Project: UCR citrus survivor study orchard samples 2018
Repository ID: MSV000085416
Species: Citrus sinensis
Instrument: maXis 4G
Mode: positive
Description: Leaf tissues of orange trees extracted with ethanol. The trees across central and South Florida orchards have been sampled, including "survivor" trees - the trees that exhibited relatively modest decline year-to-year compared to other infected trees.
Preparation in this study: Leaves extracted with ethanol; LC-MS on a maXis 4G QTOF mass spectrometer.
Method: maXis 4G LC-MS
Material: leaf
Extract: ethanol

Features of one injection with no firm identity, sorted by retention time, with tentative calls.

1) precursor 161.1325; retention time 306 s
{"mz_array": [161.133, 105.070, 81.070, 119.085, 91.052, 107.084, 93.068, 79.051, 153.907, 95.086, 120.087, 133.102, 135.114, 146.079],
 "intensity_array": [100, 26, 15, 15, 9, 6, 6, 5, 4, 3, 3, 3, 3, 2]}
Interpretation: The ion is C12H17+. This scan alone may not settle the call. (p = 0.98).
Annotated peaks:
- 81.070 C6H9+ loss of C6H8
- 95.086 C7H11+ loss of C5H6
- 105.070 C8H9+ loss of C4H8
- 119.085 C9H11+ loss of C3H6
- 161.133 C12H17+ (precursor)

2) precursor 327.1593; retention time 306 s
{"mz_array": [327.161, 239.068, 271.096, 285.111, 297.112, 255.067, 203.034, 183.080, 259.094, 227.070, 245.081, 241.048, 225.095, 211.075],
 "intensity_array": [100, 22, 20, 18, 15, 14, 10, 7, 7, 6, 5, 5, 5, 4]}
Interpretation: Neutral losses: C3H6 to 285.111, C4H8 to 271.096. No confident formula. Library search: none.

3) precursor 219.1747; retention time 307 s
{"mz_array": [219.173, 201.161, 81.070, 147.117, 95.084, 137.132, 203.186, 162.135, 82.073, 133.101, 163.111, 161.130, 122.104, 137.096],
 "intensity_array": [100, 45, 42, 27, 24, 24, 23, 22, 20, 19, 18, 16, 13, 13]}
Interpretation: The ion is C15H23O+.

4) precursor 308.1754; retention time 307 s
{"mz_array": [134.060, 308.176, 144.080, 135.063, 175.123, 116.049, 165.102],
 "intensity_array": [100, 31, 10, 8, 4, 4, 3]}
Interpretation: Likely Evodiamide, CNc1ccccc1C(=O)N(C)CCc1c[nH]c2ccccc12 (C19H21N3O, [M+H]+). (p = 0.74).
Candidates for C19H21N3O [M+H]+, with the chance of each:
- Evodiamide, CNc1ccccc1C(=O)N(C)CCc1c[nH]c2ccccc12 0.74
- none of these 0.26
Annotated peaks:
- 134.060 C8H8NO+
- 144.080 C10H10N+
- 308.176 C19H22N3O+ (precursor)

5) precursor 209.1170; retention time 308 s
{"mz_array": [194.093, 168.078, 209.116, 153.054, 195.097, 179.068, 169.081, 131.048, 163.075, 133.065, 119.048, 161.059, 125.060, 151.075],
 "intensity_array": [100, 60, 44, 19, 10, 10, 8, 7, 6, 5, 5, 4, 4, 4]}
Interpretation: Tentatively Elemicin, C=CCc1cc(OC)c(OC)c(OC)c1 (C12H16O3, [M+H]+). Likely class: Phenol ethers. (p = 0.54).
Candidates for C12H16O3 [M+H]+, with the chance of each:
- Elemicin, C=CCc1cc(OC)c(OC)c(OC)c1 0.54
- gamma-Asarone, C=CCc1cc(OC)c(OC)cc1OC 0.15
- 1,2,3-trimethoxy-4-prop-2-enylbenzene, C=CCc1ccc(OC)c(OC)c1OC 0.05
- none of these 0.26
Annotated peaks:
- 119.048 C8H7O+ loss of C4H10O2
- 131.048 C9H7O+ loss of C3H10O2
- 133.065 C9H9O+ loss of C3H8O2
- 153.054 C8H9O3+ loss of C4H8
- 161.059 C10H9O2+ loss of C2H8O
- 163.075 C10H11O2+ loss of C2H6O
- 168.078 C9H12O3+•
- 194.093 C11H14O3+•
- 209.116 C12H17O3+ (precursor)

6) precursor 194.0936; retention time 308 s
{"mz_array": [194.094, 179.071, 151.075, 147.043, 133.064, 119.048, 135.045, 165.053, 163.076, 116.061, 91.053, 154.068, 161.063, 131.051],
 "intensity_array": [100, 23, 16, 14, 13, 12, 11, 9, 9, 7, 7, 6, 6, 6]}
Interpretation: Likely calcium adduct ion: CaC5H18N2O3+. (p = 0.54)

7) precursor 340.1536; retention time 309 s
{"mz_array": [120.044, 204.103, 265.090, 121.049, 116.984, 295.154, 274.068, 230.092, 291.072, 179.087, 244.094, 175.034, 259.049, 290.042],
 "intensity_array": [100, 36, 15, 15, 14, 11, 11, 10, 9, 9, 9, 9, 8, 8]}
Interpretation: The ion is C20H22NO4+. This scan alone may not settle the call.

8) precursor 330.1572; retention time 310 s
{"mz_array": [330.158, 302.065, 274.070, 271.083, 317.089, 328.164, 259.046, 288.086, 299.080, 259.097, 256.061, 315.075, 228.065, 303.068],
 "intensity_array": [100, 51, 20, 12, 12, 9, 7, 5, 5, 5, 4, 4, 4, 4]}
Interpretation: Ion formula probably C19H21N3NaO+. This ion alone may not settle the call.

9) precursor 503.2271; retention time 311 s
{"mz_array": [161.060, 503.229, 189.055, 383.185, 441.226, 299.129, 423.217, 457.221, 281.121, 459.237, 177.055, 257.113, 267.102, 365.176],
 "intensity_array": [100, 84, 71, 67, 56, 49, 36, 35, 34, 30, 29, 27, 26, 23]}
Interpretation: Ion formula probably C27H35O9+. (p = 0.82).
Annotated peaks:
- 161.060 C10H9O2+
- 177.055 C10H9O3+
- 189.055 C11H9O3+
- 267.102 C17H15O3+
- 281.121 C11H21O8+
- 299.129 C18H19O4+
- 365.176 C23H25O4+
- 383.185 C23H27O5+
- 423.217 C26H31O5+ loss of CH4O4
- 441.226 C26H33O6+ loss of CH2O3
- 457.221 C26H33O7+ loss of CH2O2
- 459.237 C26H35O7+ loss of CO2
- 503.229 C27H35O9+ (precursor)

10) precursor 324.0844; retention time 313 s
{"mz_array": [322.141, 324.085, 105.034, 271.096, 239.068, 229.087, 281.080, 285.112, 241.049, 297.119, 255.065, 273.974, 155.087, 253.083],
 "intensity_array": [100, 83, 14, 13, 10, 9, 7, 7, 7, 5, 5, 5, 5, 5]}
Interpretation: The ion is C16H15NNaO5+. This ion alone may not settle the call.

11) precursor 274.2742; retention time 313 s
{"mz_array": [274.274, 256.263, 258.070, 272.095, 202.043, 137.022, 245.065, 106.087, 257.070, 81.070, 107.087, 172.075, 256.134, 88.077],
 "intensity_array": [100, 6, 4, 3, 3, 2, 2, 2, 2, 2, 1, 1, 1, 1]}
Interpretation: The ion is C16H36NO2+.

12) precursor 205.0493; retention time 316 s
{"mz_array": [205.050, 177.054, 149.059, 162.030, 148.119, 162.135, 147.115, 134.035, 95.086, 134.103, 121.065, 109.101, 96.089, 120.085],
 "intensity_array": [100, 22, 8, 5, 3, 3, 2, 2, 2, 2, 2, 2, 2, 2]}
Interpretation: Ion C11H9O4+, likely [M+H]+ of C11H8O4; structure open. (p = 0.81).
Annotated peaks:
- 121.065 C8H9O+ loss of C3O3
- 134.035 C8H6O2+•
- 149.059 C9H9O2+ loss of C2O2
- 177.054 C10H9O3+ loss of CO
- 205.050 C11H9O4+ (precursor)

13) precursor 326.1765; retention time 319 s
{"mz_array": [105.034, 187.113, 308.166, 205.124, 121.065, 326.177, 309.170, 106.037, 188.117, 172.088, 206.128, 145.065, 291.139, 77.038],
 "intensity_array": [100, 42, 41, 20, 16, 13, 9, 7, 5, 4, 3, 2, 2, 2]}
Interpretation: Ion formula probably C20H24NO3+. This ion alone may not settle the call. (p = 0.79).
Annotated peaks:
- 105.034 C7H5O+
- 121.065 C8H9O+
- 326.177 C20H24NO3+ (precursor)

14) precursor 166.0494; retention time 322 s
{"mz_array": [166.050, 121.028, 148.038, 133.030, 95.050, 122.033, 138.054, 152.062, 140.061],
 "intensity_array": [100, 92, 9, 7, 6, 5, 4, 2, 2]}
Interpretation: Ion formula probably C8H8NO3+. This scan alone may not settle the call. (p = 0.85).
Annotated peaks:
- 95.050 C6H7O+ loss of C2HNO2
- 121.028 C7H5O2+ loss of CH3NO
- 166.050 C8H8NO3+ (precursor)

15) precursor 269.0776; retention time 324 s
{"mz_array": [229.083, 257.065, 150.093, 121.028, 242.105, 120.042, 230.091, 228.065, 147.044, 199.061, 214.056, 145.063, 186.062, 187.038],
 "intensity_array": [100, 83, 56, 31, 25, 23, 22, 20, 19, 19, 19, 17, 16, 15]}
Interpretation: Ion formula probably C14H14NaO4+. This scan alone may not settle the call. Some main peaks are unassigned, so the spectrum may be mixed.

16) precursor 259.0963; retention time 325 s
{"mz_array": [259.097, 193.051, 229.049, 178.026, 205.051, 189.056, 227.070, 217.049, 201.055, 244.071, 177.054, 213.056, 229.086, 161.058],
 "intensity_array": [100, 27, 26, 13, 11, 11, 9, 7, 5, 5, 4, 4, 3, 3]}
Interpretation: Ion C15H15O4+, likely [M+H]+ of C15H14O4; structure open. This scan alone may not settle the call. (p = 0.85).
Candidates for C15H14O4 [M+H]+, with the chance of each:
- Xanthoxyletin, COc1c2c(cc3oc(=O)ccc13)OC(C)(C)C=C2 0.22
- 5-Methoxyseselin, COc1cc2c(c3oc(=O)ccc13)C=CC(C)(C)O2 0.06
- none of these 0.72
Annotated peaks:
- 177.054 C10H9O3+ loss of C5H6O
- 178.026 C9H6O4+•
- 201.055 C12H9O3+ loss of C3H6O
- 217.049 C12H9O4+ loss of C3H6
- 227.070 C14H11O3+ loss of CH4O
- 229.049 C13H9O4+ loss of C2H6
- 229.086 C14H13O3+ loss of CH2O
- 259.097 C15H15O4+ (precursor)

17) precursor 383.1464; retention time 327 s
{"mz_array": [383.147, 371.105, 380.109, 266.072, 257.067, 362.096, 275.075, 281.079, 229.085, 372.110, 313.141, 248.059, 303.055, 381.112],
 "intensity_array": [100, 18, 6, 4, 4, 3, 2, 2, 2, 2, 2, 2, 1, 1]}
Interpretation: Ion formula probably C20H24NaO6+. This scan alone may not settle the call.

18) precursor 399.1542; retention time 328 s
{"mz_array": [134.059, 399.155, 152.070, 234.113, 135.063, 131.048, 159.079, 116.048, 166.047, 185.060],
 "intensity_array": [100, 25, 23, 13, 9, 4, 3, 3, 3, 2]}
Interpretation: Ion formula probably C21H23N2O6+. (p = 0.70).
Annotated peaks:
- 134.059 C8H8NO+
- 152.070 C8H10NO2+
- 234.113 C13H16NO3+
- 399.155 C21H23N2O6+ (precursor)

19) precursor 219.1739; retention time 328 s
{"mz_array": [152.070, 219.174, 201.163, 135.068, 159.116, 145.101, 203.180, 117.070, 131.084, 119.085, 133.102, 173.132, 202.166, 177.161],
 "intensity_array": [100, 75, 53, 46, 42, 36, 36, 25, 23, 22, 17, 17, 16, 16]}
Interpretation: The ion is C15H23O+. (p = 0.94).
Annotated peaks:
- 117.070 C9H9+
- 119.085 C9H11+
- 145.101 C11H13+ loss of C4H10O
- 159.116 C12H15+ loss of C3H8O
- 173.132 C13H17+ loss of C2H6O
- 201.163 C15H21+ loss of H2O
- 219.174 C15H23O+ (precursor)

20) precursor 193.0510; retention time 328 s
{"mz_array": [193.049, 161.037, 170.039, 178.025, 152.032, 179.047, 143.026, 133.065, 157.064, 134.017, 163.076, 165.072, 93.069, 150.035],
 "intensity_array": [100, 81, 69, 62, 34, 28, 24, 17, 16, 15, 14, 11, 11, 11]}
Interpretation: No confident formula. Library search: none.

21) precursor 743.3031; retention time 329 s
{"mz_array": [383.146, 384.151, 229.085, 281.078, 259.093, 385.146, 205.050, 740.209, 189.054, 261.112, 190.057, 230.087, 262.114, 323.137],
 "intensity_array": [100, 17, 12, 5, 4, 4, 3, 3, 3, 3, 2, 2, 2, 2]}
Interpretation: Ion formula probably C40H48NaO12+. (p = 0.81).
Annotated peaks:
- 229.085 C14H13O3+
- 259.093 C13H16NaO4+
- 281.078 C15H14NaO4+
- 383.146 C20H24NaO6+

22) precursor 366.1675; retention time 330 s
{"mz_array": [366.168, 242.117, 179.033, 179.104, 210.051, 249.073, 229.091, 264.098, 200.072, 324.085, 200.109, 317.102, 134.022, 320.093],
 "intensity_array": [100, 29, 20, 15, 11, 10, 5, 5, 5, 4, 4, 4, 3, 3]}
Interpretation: Ion C20H25NNaO4+, likely [M+Na]+ of C20H25NO4; structure open. (p = 0.72).
Annotated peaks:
- 134.022 C5H5NNaO2+
- 179.033 C9H7O4+
- 179.104 C9H16NaO2+
- 210.051 C11H9NNaO2+
- 242.117 C15H16NO2+
- 366.168 C20H25NNaO4+ (precursor)

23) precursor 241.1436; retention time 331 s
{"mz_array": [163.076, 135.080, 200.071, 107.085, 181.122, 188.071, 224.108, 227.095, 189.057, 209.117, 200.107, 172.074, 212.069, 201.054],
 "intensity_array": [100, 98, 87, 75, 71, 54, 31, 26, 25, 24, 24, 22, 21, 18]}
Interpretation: Ion C13H21O4+, likely [M+H]+ of C13H20O4; structure open.

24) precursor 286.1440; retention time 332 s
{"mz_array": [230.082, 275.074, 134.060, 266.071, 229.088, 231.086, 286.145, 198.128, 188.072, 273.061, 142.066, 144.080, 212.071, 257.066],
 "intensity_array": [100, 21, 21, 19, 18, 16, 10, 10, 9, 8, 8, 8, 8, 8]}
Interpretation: Ion C17H20NO3+, likely [M+H]+ of C17H19NO3; structure open. (p = 0.86).
Annotated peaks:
- 134.060 C8H8NO+
- 142.066 C10H8N+
- 144.080 C10H10N+
- 198.128 C14H16N+ loss of C3H4O3
- 212.071 C13H10NO2+ loss of C4H10O
- 230.082 C13H12NO3+ loss of C4H8
- 286.145 C17H20NO3+ (precursor)

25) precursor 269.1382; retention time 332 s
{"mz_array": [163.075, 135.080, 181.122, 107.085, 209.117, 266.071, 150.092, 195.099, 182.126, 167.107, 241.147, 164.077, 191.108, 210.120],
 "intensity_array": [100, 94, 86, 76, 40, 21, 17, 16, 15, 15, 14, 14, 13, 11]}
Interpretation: Ion formula probably C14H21O5+. This scan alone may not settle the call. (p = 0.86).
Annotated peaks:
- 107.085 C8H11+
- 135.080 C9H11O+
- 163.075 C10H11O2+
- 167.107 C10H15O2+
- 181.122 C11H17O2+ loss of C3H4O3
- 209.117 C12H17O3+ loss of C2H4O2

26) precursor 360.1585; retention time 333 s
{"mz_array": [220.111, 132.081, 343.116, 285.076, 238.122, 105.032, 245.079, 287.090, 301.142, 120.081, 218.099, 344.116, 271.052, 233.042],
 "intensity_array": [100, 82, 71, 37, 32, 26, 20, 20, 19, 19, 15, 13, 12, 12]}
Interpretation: The ion is C23H22NO3+. This scan alone may not settle the call.

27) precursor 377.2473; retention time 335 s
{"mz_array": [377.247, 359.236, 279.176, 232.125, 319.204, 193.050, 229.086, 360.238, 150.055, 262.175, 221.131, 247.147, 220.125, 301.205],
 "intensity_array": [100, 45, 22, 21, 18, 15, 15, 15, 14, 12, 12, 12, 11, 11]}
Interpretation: Ion formula probably C26H33O2+.

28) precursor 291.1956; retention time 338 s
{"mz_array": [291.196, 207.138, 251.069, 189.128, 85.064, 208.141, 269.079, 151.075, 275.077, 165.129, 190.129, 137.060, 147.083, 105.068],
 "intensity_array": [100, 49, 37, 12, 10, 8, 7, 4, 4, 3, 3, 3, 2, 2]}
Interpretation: Ion formula probably C18H27O3+. (p = 0.72).
Annotated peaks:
- 85.064 C5H9O+
- 137.060 C8H9O2+
- 151.075 C9H11O2+
- 189.128 C13H17O+
- 207.138 C13H19O2+ loss of C5H8O
- 291.196 C18H27O3+ (precursor)

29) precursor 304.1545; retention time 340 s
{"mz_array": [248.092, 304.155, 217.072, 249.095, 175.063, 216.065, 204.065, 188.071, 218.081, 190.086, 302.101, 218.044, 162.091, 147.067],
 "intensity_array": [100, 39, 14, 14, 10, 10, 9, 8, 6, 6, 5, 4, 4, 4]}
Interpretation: Ion C17H22NO4+, likely [M+H]+ of C17H21NO4; structure open. Likely class: Quinolines and derivatives. (p = 0.86).
Candidates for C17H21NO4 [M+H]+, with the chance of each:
- Preskimmianine, COc1ccc2c(OC)c(CC=C(C)C)c(=O)[nH]c2c1OC 0.30
- COc1c(CC=C(C)C)c(=O)n(C)c2c(OC)c(O)ccc12 (in silico) 0.03
- none of these 0.67
Annotated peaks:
- 162.091 C10H12NO+
- 188.071 C11H10NO2+
- 190.086 C11H12NO2+
- 204.065 C11H10NO3+
- 216.065 C12H10NO3+ loss of C5H12O
- 217.072 C12H11NO3+•
- 218.044 C11H8NO4+ loss of C6H14
- 218.081 C12H12NO3+ loss of C5H10O
- 248.092 C13H14NO4+ loss of C4H8
- 304.155 C17H22NO4+ (precursor)
